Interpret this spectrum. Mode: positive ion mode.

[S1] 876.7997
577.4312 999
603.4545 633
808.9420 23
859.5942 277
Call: Best ion formula, uncertain: C55H106NO6+. A better scan would help confirm this. Much of the strong signal is not assigned to this ion. It comes off at 1723 s.

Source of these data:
Species: Mus musculus
Acquired on: LTQ-FT Thermo Scientific
Material: hepatocyte lipid droplets
Treatment: fed high-fat diet
Method: TG positive mode LC-MS, LTQ ion trap
Genotype: wild type
Study: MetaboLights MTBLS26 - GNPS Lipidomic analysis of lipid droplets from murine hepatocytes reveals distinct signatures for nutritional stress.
